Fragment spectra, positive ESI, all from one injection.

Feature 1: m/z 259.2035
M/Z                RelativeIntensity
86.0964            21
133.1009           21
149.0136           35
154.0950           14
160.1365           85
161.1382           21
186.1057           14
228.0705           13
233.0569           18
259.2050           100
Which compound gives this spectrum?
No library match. No confident formula. Fragments with one fitting formula: 86.0964 C5H12N+. Commonly read as 86.0964 (leucine or isoleucine immonium), though other structures fit. Retention time: 3.2 min.

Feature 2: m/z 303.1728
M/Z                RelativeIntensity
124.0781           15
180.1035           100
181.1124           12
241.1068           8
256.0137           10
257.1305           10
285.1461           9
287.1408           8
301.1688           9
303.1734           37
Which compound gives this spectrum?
C17H23N2O3+; most likely C17H22N2O3 as [M+H]+. No structure assigned. This scan alone may not settle the call. Retention time: 3.2 min.
Peak formulas, by exact mass: 180.1035 C10H14NO2+ loss of C7H9NO | 257.1305 C15H17N2O2+ loss of C2H6O | 287.1408 C16H19N2O3+ loss of CH4

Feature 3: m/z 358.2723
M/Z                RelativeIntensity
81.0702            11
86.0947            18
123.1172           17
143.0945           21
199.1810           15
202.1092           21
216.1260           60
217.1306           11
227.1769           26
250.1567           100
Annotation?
Ion formula probably C18H36N3O4+. This scan alone may not settle the call. Retention time: 3.2 min.
Possible structures for C18H35N3O4 [M+H]+ (probability): 0.09 Leu-leu-leu, CC(C)CC(N)C(=O)NC(CC(C)C)C(=O)NC(CC(C)C)C(=O)O | 0.07 Ile-Ile-Ile, CCC(C)C(N)C(=O)NC(C(=O)NC(C(=O)O)C(C)CC)C(C)CC | 0.05 Leu-Ile-Ile, CCC(C)C(NC(=O)C(NC(=O)C(N)CC(C)C)C(C)CC)C(=O)O | 0.04 Ile-Ile-Leu, CCC(C)C(N)C(=O)NC(C(=O)NC(CC(C)C)C(=O)O)C(C)CC | 0.04 Ile-Leu-Ile, CCC(C)C(N)C(=O)NC(CC(C)C)C(=O)NC(C(=O)O)C(C)CC | 0.71 none of these
Peak formulas, by exact mass: 81.0702 C6H9+ | 86.0947 C5H12N+ | 123.1172 C9H15+ | 199.1810 C11H23N2O+ loss of C7H13NO3 | 202.1092 C9H16NO4+ loss of C9H20N2

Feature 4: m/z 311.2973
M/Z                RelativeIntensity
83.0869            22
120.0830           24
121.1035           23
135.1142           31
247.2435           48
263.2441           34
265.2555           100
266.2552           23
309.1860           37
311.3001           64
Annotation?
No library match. No confident formula. Precursor loses C2H6O to 265.2555. Fragments with one fitting formula: 83.0869 C6H11+. Retention time: 3.2 min.

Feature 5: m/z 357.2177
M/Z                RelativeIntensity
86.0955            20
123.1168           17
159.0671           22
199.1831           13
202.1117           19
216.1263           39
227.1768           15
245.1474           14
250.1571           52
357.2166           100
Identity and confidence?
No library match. No confident formula. Fragments with one fitting formula: 86.0955 C5H12N+. Commonly read as 86.0955 (leucine or isoleucine immonium), though other structures fit. Retention time: 3.2 min.

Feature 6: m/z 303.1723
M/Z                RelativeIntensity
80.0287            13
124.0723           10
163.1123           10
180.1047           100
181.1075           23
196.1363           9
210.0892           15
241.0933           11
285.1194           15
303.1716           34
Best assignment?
Ion formula probably C17H23N2O3+. This scan alone may not settle the call. Much of the strong signal is not assigned to this ion. Retention time: 3.2 min.

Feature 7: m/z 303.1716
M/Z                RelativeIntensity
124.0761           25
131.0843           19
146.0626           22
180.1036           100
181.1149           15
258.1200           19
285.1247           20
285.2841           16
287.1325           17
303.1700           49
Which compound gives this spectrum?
Ion formula probably C17H23N2O3+. This scan alone may not settle the call. Retention time: 3.2 min.

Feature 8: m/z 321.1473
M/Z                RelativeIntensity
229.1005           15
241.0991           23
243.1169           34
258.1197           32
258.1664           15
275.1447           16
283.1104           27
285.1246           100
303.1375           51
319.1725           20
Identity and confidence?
Ion formula probably C16H21N2O5+. This spectrum alone may not be enough to confirm it. Retention time: 3.2 min.

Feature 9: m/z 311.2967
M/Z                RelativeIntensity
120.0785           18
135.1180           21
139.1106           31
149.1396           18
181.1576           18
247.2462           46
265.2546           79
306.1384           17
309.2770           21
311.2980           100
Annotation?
Ion formula C20H39O2+; adduct and structure open. This scan alone may not settle the call. Retention time: 3.2 min.

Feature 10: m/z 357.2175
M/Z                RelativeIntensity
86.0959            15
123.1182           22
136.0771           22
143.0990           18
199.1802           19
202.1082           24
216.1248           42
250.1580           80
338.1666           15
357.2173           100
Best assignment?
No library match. No confident formula. Fragments with one fitting formula: 123.1182 C9H15+, 86.0959 C5H12N+. Commonly read as 86.0959 (leucine or isoleucine immonium), though other structures fit. Retention time: 3.2 min.

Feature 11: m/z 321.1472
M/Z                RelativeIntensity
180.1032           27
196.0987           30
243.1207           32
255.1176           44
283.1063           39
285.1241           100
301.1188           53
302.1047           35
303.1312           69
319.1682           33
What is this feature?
Ion formula probably C16H21N2O5+. This spectrum alone may not be enough to confirm it. Retention time: 3.2 min.
Peak formulas, by exact mass: 180.1032 C10H14NO2+ loss of C6H7NO3 | 243.1207 C12H19O5+ loss of C4H2N2 | 285.1241 C16H17N2O3+ loss of 2 H2O | 303.1312 C16H19N2O4+ loss of H2O

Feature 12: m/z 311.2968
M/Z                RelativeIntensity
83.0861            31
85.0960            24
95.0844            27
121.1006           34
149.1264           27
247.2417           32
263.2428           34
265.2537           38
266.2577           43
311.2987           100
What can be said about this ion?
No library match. Candidate ion formulas, none certain: C20H39O2+ (score 0.23, explains 44%). Precursor loses C2H6O to 265.2537. Fragments with one fitting formula: 83.0861 C6H11+. Retention time: 3.2 min.

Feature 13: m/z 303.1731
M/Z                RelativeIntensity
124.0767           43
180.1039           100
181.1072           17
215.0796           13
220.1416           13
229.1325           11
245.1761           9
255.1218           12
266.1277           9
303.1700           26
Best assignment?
Ion formula probably C17H23N2O3+. This scan alone may not settle the call. Much of the strong signal is not assigned to this ion. Retention time: 3.2 min.

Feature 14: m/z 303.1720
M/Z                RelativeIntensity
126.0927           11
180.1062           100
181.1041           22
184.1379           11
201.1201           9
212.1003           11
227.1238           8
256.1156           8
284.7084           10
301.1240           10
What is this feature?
Ion formula probably C17H23N2O3+. This scan alone may not settle the call. Much of the strong signal is not assigned to this ion. Retention time: 3.3 min.

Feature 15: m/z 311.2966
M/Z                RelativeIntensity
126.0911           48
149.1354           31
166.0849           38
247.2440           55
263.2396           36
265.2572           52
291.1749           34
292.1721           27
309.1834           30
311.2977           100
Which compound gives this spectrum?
Ion formula probably C20H39O2+. This scan alone may not settle the call. Much of the strong signal is not assigned to this ion. Retention time: 3.3 min.

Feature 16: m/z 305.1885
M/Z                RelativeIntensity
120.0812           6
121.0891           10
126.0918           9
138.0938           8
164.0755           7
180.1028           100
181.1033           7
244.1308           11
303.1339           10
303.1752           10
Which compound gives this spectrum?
C17H25N2O3+; most likely C17H24N2O3 as [M+H]+. No structure assigned. This scan alone may not settle the call. Retention time: 3.3 min.
Peak formulas, by exact mass: 120.0812 C8H10N+ loss of C9H15NO3 | 126.0918 C7H12NO+ loss of C10H13NO2 | 180.1028 C10H14NO2+ loss of C7H11NO | 244.1308 C15H18NO2+ loss of C2H7NO

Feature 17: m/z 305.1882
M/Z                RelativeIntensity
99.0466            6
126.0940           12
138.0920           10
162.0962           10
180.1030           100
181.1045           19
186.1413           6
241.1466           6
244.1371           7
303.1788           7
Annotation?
C17H25N2O3+; most likely C17H24N2O3 as [M+H]+. No structure assigned. This scan alone may not settle the call. Retention time: 3.3 min.
Peak formulas, by exact mass: 138.0920 C8H12NO+ loss of C9H13NO2 | 180.1030 C10H14NO2+ loss of C7H11NO

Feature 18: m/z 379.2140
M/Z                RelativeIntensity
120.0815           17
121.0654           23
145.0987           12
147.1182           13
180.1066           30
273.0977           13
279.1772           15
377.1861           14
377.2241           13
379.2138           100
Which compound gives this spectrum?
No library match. No confident formula. Retention time: 3.3 min.

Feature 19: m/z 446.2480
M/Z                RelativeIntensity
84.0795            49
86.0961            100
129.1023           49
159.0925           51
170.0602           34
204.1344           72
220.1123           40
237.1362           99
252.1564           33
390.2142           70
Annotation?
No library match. No confident formula. Fragments with one fitting formula: 86.0961 C5H12N+, 84.0795 C5H10N+. Commonly read as 86.0961 (leucine or isoleucine immonium), 84.0795 (lysine or pipecolate immonium), though other structures fit. Retention time: 3.3 min.

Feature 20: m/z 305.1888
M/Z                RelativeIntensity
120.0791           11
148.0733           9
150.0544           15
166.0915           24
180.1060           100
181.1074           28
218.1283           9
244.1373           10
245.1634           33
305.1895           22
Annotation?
Ion formula probably C17H25N2O3+. This scan alone may not settle the call. Much of the strong signal is not assigned to this ion. Retention time: 3.4 min.

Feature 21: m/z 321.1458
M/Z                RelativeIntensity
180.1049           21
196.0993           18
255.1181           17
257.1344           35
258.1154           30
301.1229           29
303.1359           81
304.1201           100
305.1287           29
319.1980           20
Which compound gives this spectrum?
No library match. Candidate ion formulas, none certain: C13H25N2O5S+ (score 0.35, explains 80%). Precursor loses NH3 to 304.1201, H2O to 303.1359. Retention time: 3.4 min.

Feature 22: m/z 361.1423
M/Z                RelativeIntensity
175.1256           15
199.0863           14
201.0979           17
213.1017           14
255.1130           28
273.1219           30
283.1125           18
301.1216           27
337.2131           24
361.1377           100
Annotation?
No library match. No confident formula. Precursor loses C2H4O2 to 301.1216. Retention time: 3.4 min.

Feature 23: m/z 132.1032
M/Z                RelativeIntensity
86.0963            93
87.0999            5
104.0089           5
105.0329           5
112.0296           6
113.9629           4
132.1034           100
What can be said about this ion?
C6H14NO2+; most likely C6H13NO2 as [M+H]+. No structure assigned. Likely class: Carboxylic acids and derivatives. This scan alone may not settle the call. Retention time: 3.4 min.
Possible structures for C6H13NO2 [M+H]+ (probability): 0.19 Leucine, CC(C)CC(N)C(=O)O | 0.04 Isoleucine, CCC(C)C(N)C(=O)O | 0.77 none of these
Peak formulas, by exact mass: 86.0963 C5H12N+ loss of CH2O2 | 132.1034 C6H14NO2+ precursor

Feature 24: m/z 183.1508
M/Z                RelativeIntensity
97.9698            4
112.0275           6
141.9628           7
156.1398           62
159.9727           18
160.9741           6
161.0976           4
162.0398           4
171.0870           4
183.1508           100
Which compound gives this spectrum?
C10H19N2O+; most likely C10H18N2O as [M+H]+. No structure assigned. This scan alone may not settle the call. Retention time: 3.4 min.
Peak formulas, by exact mass: 156.1398 C9H18NO+ loss of HCN | 183.1508 C10H19N2O+ precursor

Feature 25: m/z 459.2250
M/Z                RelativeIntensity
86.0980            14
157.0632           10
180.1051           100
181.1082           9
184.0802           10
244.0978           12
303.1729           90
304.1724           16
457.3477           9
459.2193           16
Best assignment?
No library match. No confident formula. Fragments with one fitting formula: 86.0980 C5H12N+. Retention time: 3.4 min.

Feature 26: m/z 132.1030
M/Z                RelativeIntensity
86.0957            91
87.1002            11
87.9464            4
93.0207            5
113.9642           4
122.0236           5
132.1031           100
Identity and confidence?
[M+H]+ of C6H13NO2; a weak lead is Leucine, CC(C)CC(N)C(=O)O or something close to it. Likely class: Carboxylic acids and derivatives. Retention time: 3.4 min.
Possible structures for C6H13NO2 [M+H]+ (probability): 0.61 Leucine, CC(C)CC(N)C(=O)O | 0.07 Isoleucine, CCC(C)C(N)C(=O)O | 0.32 none of these
Peak formulas, by exact mass: 86.0957 C5H12N+ loss of CH2O2 | 132.1031 C6H14NO2+ precursor

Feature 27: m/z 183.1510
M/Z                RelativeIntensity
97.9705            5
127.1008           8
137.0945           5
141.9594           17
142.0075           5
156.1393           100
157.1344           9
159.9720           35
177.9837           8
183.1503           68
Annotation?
C10H19N2O+; most likely C10H18N2O as [M+H]+. No structure assigned. This scan alone may not settle the call. Retention time: 3.4 min.
Peak formulas, by exact mass: 137.0945 C9H13O+ loss of CH6N2 | 156.1393 C9H18NO+ loss of HCN | 157.1344 C8H17N2O+ loss of C2H2 | 183.1503 C10H19N2O+ precursor

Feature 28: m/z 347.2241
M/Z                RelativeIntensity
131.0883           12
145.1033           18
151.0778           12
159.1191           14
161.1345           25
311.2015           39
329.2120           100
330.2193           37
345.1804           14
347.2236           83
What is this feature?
Ion formula C21H31O4+; adduct and structure open. This scan alone may not settle the call. Retention time: 3.5 min.
Possible structures (probability): 0.30 Tetrahydrocortisone, CC12CCC(O)CC1CCC1C2C(=O)CC2(C)C1CCC2(O)C(=O)CO as [M+H-H2O]+ | 0.15 Tetrahydroaldosterone, CC12CCC(O)CC1CCC1C2C2CC3(C(O)O2)C(C(=O)CO)CCC13 as [M+H-H2O]+ | 0.14 CC12CCC(O)CC1=CCC1C2CCC2(C)C1CC1OC12C(=O)CO as [M+H]+ | 0.06 CC1OC(=O)C23CCC4C(CC=C5CC(O)CCC54C)C2(O)CCC13 as [M+H]+ | 0.35 none of these
Peak formulas, by exact mass: 311.2015 C21H27O2+ loss of 2 H2O | 329.2120 C21H29O3+ loss of H2O | 347.2236 C21H31O4+ precursor

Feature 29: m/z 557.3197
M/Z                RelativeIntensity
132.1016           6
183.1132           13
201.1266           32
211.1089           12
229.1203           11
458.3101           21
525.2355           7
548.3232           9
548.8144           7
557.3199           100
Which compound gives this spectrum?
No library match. No confident formula. Retention time: 3.5 min.

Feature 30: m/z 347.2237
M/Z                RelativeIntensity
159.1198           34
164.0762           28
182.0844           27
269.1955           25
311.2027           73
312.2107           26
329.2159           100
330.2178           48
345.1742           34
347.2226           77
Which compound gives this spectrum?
Ion formula probably C21H31O4+. Retention time: 3.5 min.

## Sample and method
Source: Mus musculus
Instrument: maXis
Material: feces
Method: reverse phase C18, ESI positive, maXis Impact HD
Antibiotics: none
Health: NASH, HCC, CD8KO
Strain: C57Bl/6
Treatment: high-fat diet
Extract: ethanol-water (9:1)
Time: 11 months
Genotype: Cd8a knockout
Study: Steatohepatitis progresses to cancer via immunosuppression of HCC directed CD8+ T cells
